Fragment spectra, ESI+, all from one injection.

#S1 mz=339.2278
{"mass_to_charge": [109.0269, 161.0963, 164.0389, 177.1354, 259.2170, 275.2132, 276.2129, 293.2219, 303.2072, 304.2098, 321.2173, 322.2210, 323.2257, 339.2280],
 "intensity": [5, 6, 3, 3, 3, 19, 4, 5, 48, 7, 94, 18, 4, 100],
 "ann": ["C6H5O2+", "C11H13O+", "", "", "", "", "", "C17H29N2O2+ loss of CH2O2", "", "", "C18H29N2O3+ loss of H2O", "", "", "C18H31N2O4+ (precursor)"]}
-> Ion C18H31N2O4+, likely [M+H]+ of C18H30N2O4; structure open. Likely class: Fatty Acyls. Estimated probability 0.86. Retention 216 s.

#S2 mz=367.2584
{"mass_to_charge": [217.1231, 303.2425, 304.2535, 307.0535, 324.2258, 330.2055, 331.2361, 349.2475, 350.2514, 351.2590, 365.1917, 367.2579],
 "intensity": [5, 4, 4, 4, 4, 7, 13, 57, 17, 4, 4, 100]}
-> Mass differences fit H2O to 349.2475, 2 H2O to 331.2361. Tentative formulas, best first: C20H35N2O4+ (47% of fragment height); C18H40O5P+ (41% of fragment height). Top candidate: [M+H]+ of C20H34N2O4. If C20H35N2O4+: fragment formulas: 349.2475 C20H33N2O3+, 331.2361 C20H31N2O2+, 303.2425 C19H31N2O+. Retention 246 s.

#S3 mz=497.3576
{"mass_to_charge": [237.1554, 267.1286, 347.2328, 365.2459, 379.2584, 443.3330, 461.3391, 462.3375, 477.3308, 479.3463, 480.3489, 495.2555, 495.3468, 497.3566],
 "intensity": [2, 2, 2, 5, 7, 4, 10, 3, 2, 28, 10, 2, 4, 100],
 "ann": ["", "", "", "C25H33O2+", "C21H35N2O4+", "C25H47O6+ loss of C2H2N2", "", "", "", "C27H47N2O5+ loss of H2O", "", "", "", "C27H49N2O6+ (precursor)"]}
-> Best ion formula, uncertain: C27H49N2O6+. Estimated probability 0.62. Retention 277 s.

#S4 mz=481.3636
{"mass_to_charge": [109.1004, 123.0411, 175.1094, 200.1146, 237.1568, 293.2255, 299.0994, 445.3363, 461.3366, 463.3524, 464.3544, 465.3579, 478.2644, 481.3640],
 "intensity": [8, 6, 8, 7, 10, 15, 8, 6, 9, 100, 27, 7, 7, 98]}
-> Mass differences fit H2O to 463.3524. Tentative formulas, best first: C27H49N2O5+ (40% of fragment height). Top candidate: [M+H]+ of C27H48N2O5. If C27H49N2O5+: main product ions: 463.3524 C27H47N2O4+, 109.1004 C8H13+. Retention 292 s.

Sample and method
Species: Mus musculus
Instrument: maXis
Preparation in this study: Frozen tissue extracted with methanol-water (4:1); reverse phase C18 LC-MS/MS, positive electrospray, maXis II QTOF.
Extract: methanol-water (4:1)
Material: colon
Medium: normal chow
Treatment: gavage of labeled Tyr-CA
Latitude and longitude as deposited: 32.88 N, 117.23 W
Sex: male
Method: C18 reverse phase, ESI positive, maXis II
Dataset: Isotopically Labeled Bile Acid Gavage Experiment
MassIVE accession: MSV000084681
